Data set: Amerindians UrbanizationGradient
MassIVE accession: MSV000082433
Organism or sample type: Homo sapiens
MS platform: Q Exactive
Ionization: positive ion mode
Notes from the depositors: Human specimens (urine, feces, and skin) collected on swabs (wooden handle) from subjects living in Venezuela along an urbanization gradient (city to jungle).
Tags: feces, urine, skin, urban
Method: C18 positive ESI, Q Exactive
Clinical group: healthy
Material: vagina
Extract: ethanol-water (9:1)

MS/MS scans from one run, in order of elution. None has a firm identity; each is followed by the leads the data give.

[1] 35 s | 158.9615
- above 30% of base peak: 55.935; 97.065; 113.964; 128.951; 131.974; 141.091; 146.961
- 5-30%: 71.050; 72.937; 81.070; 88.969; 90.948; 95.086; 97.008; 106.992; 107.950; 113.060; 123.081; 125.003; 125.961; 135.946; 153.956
Reads as inorganic or metal-containing ion.

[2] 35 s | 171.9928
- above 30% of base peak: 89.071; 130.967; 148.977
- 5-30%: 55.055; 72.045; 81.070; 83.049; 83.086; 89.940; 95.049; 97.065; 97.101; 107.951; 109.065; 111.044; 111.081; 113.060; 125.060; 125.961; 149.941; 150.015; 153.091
Probably not a sample metabolite as such: iron adduct ion, FeC4H8N2O2+.

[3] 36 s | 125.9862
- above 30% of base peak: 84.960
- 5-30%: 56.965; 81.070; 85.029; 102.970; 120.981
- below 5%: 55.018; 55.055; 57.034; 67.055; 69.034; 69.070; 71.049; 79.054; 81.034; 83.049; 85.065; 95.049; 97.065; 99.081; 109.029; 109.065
Probably not a sample metabolite as such: calcium adduct ion, CaC3H4NO2+.

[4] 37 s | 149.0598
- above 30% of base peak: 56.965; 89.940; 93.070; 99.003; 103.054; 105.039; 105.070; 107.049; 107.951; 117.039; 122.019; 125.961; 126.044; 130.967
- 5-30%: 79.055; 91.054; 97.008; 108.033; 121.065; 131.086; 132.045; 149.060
Mass differences fit CO to 121.065, C2H2O to 107.049, CO2 to 105.070, CH2O2 to 103.054. Ion formula probably C9H9O2+. Some main peaks are unassigned, so the spectrum may be mixed.

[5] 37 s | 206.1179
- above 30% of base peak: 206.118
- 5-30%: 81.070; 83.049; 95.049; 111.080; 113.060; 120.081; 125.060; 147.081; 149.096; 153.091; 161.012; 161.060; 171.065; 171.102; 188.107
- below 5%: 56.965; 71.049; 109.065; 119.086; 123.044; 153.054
Mass differences fit H2O to 188.107, C2H7N to 161.060. Assigned ions: 153.091 C9H13O2+, 113.060 C6H9O2+, 111.080 C7H11O+. Ion C12H16NO2+, likely [M+H]+ of C12H15NO2; structure open.

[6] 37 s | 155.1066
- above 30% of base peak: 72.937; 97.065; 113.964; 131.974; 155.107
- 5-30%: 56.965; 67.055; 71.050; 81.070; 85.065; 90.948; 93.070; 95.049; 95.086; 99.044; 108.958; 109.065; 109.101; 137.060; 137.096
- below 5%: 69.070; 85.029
Mass differences fit CH2O2 to 109.101, C2H6O to 109.065, C4H8 to 99.044, C2H4O2 to 95.086. Fragment formulas: 99.044 C5H7O2+, 97.065 C6H9O+, 95.086 C7H11+, 95.049 C6H7O+. Ion C9H15O2+, likely [M+H]+ of C9H14O2; structure open. Some main peaks are unassigned, so the spectrum may be mixed.

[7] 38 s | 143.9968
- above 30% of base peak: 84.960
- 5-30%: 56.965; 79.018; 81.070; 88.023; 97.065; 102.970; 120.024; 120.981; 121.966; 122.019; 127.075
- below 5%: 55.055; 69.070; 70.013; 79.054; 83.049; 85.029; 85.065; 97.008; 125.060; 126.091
Low-mass fragments fit 79.018 C5H3O+. Formula: undetermined. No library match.

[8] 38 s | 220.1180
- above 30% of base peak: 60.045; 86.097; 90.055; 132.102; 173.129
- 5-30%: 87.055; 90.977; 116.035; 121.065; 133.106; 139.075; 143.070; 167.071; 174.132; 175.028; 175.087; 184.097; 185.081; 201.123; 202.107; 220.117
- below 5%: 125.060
Mass differences fit H2O to 202.107, H2O + NH3 to 185.081. The ion is C9H18NO5+. This scan alone may not settle the call.
